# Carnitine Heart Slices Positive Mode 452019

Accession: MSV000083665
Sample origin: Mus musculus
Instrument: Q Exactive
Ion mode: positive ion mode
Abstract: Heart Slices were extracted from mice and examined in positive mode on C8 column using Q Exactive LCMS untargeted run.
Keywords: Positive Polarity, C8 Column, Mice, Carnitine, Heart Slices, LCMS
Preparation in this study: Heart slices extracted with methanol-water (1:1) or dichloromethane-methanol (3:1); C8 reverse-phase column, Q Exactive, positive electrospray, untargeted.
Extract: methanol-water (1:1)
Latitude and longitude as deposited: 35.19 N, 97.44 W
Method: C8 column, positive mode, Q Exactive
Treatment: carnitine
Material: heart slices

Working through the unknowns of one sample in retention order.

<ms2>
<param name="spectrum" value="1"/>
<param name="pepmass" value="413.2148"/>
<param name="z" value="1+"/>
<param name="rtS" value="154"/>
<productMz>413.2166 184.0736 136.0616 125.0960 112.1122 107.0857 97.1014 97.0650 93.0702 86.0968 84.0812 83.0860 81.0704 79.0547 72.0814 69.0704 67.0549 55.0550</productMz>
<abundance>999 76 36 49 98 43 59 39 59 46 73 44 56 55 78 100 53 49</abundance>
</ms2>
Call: Small ions: 112.1122 C7H14N+, 107.0857 C8H11+, 97.1014 C7H13+, 97.0650 C6H9O+, 93.0702 C7H9+, 86.0968 C5H12N+, 84.0812 C5H10N+, 83.0860 C6H11+, 81.0704 C6H9+, 79.0547 C6H7+, 72.0814 C4H10N+, 69.0704 C5H9+, 67.0549 C5H7+, 55.0550 C4H7+. Possible markers: 84.0812 (lysine or pipecolate immonium).

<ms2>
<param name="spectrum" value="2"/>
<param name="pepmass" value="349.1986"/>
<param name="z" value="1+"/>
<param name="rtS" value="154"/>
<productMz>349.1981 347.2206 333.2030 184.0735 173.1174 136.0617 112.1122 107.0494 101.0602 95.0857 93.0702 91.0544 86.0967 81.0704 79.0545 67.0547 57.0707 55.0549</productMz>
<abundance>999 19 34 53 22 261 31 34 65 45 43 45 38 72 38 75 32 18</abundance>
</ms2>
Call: Small ions: 112.1122 C7H14N+, 107.0494 C7H7O+, 101.0602 C5H9O2+, 95.0857 C7H11+, 93.0702 C7H9+, 91.0544 C7H7+, 86.0967 C5H12N+, 81.0704 C6H9+, 79.0545 C6H7+, 67.0547 C5H7+, 57.0707 C4H9+, 55.0549 C4H7+. Possible markers: 91.0544 (benzyl or tropylium).

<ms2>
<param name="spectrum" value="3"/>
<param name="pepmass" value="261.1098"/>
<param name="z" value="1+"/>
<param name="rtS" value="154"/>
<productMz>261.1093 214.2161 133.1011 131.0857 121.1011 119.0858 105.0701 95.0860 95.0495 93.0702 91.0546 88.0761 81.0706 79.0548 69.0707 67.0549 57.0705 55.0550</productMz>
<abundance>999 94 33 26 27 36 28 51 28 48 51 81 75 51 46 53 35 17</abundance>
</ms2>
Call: C13H18NaO4+; most likely C13H18O4 as [M+Na]+. No structure assigned. Confidence 0.77.
Peaks:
  261.1093 C13H18NaO4+ precursor
  133.1011 C10H13+ (C3H5NaO4 lost)
  131.0857 C10H11+ (C3H7NaO4 lost)
  121.1011 C9H13+ (C4H5NaO4 lost)
  119.0858 C9H11+ (C4H7NaO4 lost)
  105.0701 C8H9+ (C5H9NaO4 lost)
  95.0860 C7H11+ (C6H7NaO4 lost)
  95.0495 C6H7O+ (C7H11NaO3 lost)
  93.0702 C7H9+ (C6H9NaO4 lost)
  91.0546 C7H7+ (C6H11NaO4 lost)
  81.0706 C6H9+ (C7H9NaO4 lost)
  79.0548 C6H7+ (C7H11NaO4 lost)
  69.0707 C5H9+ (C8H9NaO4 lost)
  67.0549 C5H7+ (C8H11NaO4 lost)
  57.0705 C4H9+
  55.0550 C4H7+

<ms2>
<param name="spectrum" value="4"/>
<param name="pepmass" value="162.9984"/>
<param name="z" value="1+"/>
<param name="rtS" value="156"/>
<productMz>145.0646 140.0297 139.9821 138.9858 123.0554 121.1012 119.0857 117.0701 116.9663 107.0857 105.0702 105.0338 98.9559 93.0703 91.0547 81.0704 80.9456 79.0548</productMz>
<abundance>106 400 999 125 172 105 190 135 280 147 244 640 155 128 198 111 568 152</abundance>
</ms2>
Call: Reads as inorganic or metal-containing ion. A better scan would help confirm this. Confidence 0.78.

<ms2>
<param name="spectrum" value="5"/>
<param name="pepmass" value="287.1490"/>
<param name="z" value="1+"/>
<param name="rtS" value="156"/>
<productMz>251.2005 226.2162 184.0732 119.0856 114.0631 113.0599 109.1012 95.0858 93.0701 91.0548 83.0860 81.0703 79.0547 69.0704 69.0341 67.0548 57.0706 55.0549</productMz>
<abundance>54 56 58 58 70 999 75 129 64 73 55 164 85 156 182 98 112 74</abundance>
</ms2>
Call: Tentatively C=C(C)C(=O)OCCOCCOCCOC(=O)C(=C)C or a related isomer (C14H22O6, [M+H]+). Confidence 0.50.
Peaks:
  119.0856 C9H11+ (C5H12O6 lost)
  113.0599 C6H9O2+ (C8H14O4 lost)
  109.1012 C8H13+ (C6H10O6 lost)
  95.0858 C7H11+ (C7H12O6 lost)
  93.0701 C7H9+ (C7H14O6 lost)
  91.0548 C7H7+ (C7H16O6 lost)
  83.0860 C6H11+
  81.0703 C6H9+
  79.0547 C6H7+
  69.0704 C5H9+
  69.0341 C4H5O+
  67.0548 C5H7+
  57.0706 C4H9+
  55.0549 C4H7+
Structure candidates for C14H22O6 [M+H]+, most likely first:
  C=C(C)C(=O)OCCOCCOCCOC(=O)C(=C)C 39%
  something else 61%

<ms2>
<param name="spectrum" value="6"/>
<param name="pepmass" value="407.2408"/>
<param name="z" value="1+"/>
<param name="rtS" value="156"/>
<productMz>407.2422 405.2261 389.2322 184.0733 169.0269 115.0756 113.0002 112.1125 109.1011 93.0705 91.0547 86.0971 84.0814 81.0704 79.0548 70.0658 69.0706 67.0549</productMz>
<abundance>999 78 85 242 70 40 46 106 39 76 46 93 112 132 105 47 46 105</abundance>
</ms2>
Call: Losses from the precursor: H2O to 389.2322. Small ions: 115.0756 C6H11O2+, 112.1125 C7H14N+, 109.1011 C8H13+, 93.0705 C7H9+, 91.0547 C7H7+, 86.0971 C5H12N+, 84.0814 C5H10N+, 81.0704 C6H9+, 79.0548 C6H7+, 70.0658 C4H8N+, 69.0706 C5H9+, 67.0549 C5H7+. Possible markers: 91.0547 (benzyl or tropylium), 84.0814 (lysine or pipecolate immonium), 70.0658 (proline immonium).

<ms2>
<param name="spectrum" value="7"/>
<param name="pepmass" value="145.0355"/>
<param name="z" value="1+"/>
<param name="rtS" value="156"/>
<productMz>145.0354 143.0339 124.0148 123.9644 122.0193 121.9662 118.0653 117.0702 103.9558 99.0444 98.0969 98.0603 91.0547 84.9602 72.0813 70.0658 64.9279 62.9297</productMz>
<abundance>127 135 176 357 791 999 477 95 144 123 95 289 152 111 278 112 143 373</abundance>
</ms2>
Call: Small ions: 99.0444 C5H7O2+.

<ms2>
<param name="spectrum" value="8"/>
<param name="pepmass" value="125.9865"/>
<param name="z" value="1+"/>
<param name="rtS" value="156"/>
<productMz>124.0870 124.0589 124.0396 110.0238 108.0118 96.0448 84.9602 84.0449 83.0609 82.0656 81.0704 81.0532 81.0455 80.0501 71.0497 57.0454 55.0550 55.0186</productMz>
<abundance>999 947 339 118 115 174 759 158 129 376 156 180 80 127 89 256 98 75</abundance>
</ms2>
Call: No confident match or formula.

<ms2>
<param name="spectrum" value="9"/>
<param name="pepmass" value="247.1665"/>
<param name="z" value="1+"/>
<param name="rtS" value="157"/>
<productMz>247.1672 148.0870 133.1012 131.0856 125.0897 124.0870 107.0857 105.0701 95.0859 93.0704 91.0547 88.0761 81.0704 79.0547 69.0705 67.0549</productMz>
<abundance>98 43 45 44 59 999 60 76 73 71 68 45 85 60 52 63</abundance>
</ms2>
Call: Tentative composition C12H19N6+. Confidence 0.88.
Peaks:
  247.1672 C12H19N6+ precursor
  148.0870 C8H10N3+ (C4H9N3 lost)
  124.0870 C6H10N3+ (C6H9N3 lost)
  107.0857 C8H11+ (C4H8N6 lost)
  105.0701 C8H9+ (C4H10N6 lost)
  95.0859 C7H11+ (C5H8N6 lost)
  93.0704 C7H9+ (C5H10N6 lost)
  91.0547 C7H7+ (C5H12N6 lost)
  81.0704 C6H9+ (C6H10N6 lost)
  79.0547 C6H7+ (C6H12N6 lost)
  69.0705 C5H9+ (C7H10N6 lost)
  67.0549 C5H7+ (C7H12N6 lost)

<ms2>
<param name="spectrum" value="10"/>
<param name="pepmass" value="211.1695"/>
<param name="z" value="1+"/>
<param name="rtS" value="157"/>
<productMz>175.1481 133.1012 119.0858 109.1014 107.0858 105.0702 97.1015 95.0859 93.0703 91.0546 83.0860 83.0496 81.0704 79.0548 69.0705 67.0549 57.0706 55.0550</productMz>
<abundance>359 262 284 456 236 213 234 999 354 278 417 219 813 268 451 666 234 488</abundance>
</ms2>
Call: Probably FA 13:1;O, C13H24O3, as [M+H-H2O]+. Confidence 0.73.
Peaks:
  175.1481 C13H19+ (2 H2O lost)
  133.1012 C10H13+ (C3H10O2 lost)
  109.1014 C8H13+ (C5H10O2 lost)
  107.0858 C8H11+ (C5H12O2 lost)
  105.0702 C8H9+ (C5H14O2 lost)
  97.1015 C7H13+ (C6H10O2 lost)
  95.0859 C7H11+ (C6H12O2 lost)
  93.0703 C7H9+ (C6H14O2 lost)
  91.0546 C7H7+ (C6H16O2 lost)
  83.0860 C6H11+ (C7H12O2 lost)
  83.0496 C5H7O+ (C8H16O lost)
  81.0704 C6H9+ (C7H14O2 lost)
  79.0548 C6H7+ (C7H16O2 lost)
  69.0705 C5H9+ (C8H14O2 lost)
  67.0549 C5H7+ (C8H16O2 lost)
  57.0706 C4H9+ (C9H14O2 lost)
  55.0550 C4H7+ (C9H16O2 lost)

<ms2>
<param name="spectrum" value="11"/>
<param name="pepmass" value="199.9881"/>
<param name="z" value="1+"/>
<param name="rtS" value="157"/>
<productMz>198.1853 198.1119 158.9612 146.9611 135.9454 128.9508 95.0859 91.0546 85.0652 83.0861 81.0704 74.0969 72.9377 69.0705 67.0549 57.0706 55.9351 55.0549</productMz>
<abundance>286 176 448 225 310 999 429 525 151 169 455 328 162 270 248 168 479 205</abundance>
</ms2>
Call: Probably not a sample metabolite as such: iron adduct ion, FeC5H8N2O3+. Confidence 0.96.

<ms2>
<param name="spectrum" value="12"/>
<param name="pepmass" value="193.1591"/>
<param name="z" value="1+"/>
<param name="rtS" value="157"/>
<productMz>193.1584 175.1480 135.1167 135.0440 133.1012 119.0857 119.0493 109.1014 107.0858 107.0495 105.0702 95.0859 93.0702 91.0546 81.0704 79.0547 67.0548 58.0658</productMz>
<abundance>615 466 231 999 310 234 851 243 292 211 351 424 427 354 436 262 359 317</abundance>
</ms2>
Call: The ion is C13H21O+. Confidence 0.99.
Peaks:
  193.1584 C13H21O+ precursor
  175.1480 C13H19+ (H2O lost)
  135.1167 C10H15+ (C3H6O lost)
  133.1012 C10H13+ (C3H8O lost)
  119.0857 C9H11+ (C4H10O lost)
  109.1014 C8H13+ (C5H8O lost)
  107.0858 C8H11+ (C5H10O lost)
  107.0495 C7H7O+ (C6H14 lost)
  105.0702 C8H9+ (C5H12O lost)
  95.0859 C7H11+ (C6H10O lost)
  93.0702 C7H9+ (C6H12O lost)
  91.0546 C7H7+ (C6H14O lost)
  81.0704 C6H9+ (C7H12O lost)
  79.0547 C6H7+ (C7H14O lost)
  67.0548 C5H7+ (C8H14O lost)

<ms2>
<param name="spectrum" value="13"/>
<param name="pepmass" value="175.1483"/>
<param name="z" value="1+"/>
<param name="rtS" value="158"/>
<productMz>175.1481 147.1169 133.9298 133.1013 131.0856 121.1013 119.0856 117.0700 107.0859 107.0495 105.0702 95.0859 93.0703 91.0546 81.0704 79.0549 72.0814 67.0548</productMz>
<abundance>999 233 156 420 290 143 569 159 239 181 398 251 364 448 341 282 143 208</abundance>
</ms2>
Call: Losses from the precursor: C2H4 to 147.1169, C3H6 to 133.1013, C4H8 to 119.0856, C5H8 to 107.0859. Small ions: 147.1169 C11H15+, 133.1013 C10H13+, 131.0856 C10H11+, 121.1013 C9H13+, 119.0856 C9H11+, 117.0700 C9H9+, 107.0859 C8H11+, 105.0702 C8H9+, 95.0859 C7H11+, 93.0703 C7H9+, 91.0546 C7H7+, 81.0704 C6H9+, 79.0549 C6H7+, 67.0548 C5H7+. Possible markers: 91.0546 (benzyl or tropylium).

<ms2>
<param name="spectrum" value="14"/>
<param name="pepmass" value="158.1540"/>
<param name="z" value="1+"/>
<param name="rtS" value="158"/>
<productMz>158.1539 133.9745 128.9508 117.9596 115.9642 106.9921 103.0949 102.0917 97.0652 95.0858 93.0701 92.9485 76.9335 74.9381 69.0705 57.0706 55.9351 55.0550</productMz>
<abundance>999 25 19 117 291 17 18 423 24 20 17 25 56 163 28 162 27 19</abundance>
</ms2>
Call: C9H20NO+; most likely C9H19NO as [M+H]+. No structure assigned.

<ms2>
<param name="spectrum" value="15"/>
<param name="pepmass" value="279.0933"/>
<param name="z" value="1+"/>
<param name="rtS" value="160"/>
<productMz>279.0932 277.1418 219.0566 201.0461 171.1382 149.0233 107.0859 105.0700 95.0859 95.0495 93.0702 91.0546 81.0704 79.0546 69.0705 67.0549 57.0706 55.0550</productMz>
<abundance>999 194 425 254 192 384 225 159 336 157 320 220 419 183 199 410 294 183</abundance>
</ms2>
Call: Losses from the precursor: C6H6 to 201.0461. Small ions: 79.0546 C6H7+, 69.0705 C5H9+, 67.0549 C5H7+, 57.0706 C4H9+, 55.0550 C4H7+.

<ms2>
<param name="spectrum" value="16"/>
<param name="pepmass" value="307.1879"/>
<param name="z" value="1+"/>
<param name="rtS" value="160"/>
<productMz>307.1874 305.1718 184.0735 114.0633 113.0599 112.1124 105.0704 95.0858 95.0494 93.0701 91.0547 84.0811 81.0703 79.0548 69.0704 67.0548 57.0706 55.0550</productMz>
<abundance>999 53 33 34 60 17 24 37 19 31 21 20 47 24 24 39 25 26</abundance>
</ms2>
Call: Small ions: 113.0599 C6H9O2+, 112.1124 C7H14N+, 105.0704 C8H9+, 95.0858 C7H11+, 95.0494 C6H7O+, 93.0701 C7H9+, 91.0547 C7H7+, 84.0811 C5H10N+, 81.0703 C6H9+, 79.0548 C6H7+, 69.0704 C5H9+, 67.0548 C5H7+, 57.0706 C4H9+, 55.0550 C4H7+. Possible markers: 91.0547 (benzyl or tropylium), 84.0811 (lysine or pipecolate immonium).

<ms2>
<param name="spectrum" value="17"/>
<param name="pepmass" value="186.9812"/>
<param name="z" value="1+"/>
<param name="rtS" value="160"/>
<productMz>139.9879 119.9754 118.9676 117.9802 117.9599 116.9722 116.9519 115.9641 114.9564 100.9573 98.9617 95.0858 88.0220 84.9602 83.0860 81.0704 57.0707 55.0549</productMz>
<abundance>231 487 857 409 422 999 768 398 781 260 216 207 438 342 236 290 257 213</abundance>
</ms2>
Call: Reads as inorganic or metal-containing ion. Confidence 0.80.

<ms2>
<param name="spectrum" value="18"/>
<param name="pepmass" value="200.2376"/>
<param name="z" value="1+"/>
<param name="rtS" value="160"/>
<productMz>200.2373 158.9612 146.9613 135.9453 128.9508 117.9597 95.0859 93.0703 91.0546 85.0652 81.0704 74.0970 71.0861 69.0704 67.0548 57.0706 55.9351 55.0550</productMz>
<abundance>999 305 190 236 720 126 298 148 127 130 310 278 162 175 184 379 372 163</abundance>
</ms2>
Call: Tentative composition C13H30N+.

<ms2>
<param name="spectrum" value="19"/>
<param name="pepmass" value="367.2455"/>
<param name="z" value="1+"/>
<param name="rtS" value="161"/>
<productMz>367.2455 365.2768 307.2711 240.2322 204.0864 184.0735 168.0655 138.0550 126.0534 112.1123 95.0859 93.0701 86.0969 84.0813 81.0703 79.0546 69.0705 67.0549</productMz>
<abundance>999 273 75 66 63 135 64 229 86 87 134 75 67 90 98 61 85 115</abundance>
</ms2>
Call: Small ions: 112.1123 C7H14N+, 95.0859 C7H11+, 93.0701 C7H9+, 86.0969 C5H12N+, 84.0813 C5H10N+, 81.0703 C6H9+, 79.0546 C6H7+, 69.0705 C5H9+, 67.0549 C5H7+. Possible markers: 84.0813 (lysine or pipecolate immonium).

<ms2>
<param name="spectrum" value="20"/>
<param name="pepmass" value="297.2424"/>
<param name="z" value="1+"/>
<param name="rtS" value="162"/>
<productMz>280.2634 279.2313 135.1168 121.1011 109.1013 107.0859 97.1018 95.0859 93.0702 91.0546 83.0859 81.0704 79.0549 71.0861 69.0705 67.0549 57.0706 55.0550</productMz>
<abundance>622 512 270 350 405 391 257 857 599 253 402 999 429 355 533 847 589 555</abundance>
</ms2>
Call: Small ions: 135.1168 C10H15+, 121.1011 C9H13+, 109.1013 C8H13+, 107.0859 C8H11+, 97.1018 C7H13+, 95.0859 C7H11+, 93.0702 C7H9+, 91.0546 C7H7+, 83.0859 C6H11+, 81.0704 C6H9+, 79.0549 C6H7+, 71.0861 C5H11+, 69.0705 C5H9+, 67.0549 C5H7+, 57.0706 C4H9+, 55.0550 C4H7+. Possible markers: 91.0546 (benzyl or tropylium).

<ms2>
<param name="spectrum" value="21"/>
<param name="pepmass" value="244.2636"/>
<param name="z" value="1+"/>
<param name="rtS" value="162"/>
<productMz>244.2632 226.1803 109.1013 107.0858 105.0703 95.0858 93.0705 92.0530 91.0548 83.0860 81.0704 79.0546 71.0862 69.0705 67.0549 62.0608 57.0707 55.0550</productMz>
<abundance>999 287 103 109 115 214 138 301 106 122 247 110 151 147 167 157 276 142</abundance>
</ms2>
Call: C15H34NO+; most likely C15H33NO as [M+H]+. No structure assigned.

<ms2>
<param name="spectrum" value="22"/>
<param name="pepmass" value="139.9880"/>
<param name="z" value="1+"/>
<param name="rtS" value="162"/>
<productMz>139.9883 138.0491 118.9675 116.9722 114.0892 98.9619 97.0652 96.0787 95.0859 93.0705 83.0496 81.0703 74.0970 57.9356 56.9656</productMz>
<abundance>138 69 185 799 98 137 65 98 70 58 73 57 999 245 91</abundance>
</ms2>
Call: Reads as inorganic or metal-containing ion. A better scan would help confirm this. Confidence 0.78.

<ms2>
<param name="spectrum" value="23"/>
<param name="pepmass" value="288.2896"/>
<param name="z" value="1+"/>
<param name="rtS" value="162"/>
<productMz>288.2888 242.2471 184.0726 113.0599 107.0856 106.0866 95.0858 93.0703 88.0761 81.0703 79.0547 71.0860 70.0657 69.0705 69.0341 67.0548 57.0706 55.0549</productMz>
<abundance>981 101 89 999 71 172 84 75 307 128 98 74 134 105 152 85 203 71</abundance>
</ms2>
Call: The ion is C17H38NO2+. Confidence 0.99.
Peaks:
  288.2888 C17H38NO2+ precursor
  107.0856 C8H11+ (C9H27NO2 lost)
  95.0858 C7H11+ (C10H27NO2 lost)
  93.0703 C7H9+ (C10H29NO2 lost)
  81.0703 C6H9+
  79.0547 C6H7+
  71.0860 C5H11+
  69.0705 C5H9+
  69.0341 C4H5O+
  67.0548 C5H7+
  57.0706 C4H9+
  55.0549 C4H7+

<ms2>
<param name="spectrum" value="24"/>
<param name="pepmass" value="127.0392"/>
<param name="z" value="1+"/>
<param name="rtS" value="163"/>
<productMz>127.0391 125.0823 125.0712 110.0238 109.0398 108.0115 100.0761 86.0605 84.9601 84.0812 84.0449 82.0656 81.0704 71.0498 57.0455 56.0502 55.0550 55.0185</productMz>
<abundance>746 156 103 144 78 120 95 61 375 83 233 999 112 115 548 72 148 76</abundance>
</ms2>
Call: The ion is C6H7O3+. A better scan would help confirm this. Some main peaks are unassigned, so the spectrum may be mixed.

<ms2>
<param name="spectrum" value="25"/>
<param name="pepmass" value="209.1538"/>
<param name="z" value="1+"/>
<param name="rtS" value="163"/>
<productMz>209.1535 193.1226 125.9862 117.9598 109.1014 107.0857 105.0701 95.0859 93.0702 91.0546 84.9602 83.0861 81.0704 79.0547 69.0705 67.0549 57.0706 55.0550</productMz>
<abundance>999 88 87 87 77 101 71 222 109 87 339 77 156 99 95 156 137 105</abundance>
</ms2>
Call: The ion is C13H21O2+. Confidence 1.00.
Peaks:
  209.1535 C13H21O2+ precursor
  193.1226 C12H17O2+ (CH4 lost)
  109.1014 C8H13+ (C5H8O2 lost)
  107.0857 C8H11+ (C5H10O2 lost)
  105.0701 C8H9+ (C5H12O2 lost)
  95.0859 C7H11+ (C6H10O2 lost)
  93.0702 C7H9+ (C6H12O2 lost)
  91.0546 C7H7+ (C6H14O2 lost)
  83.0861 C6H11+ (C7H10O2 lost)
  81.0704 C6H9+ (C7H12O2 lost)
  79.0547 C6H7+ (C7H14O2 lost)
  69.0705 C5H9+ (C8H12O2 lost)
  67.0549 C5H7+ (C8H14O2 lost)
  57.0706 C4H9+ (C9H12O2 lost)
  55.0550 C4H7+ (C9H14O2 lost)
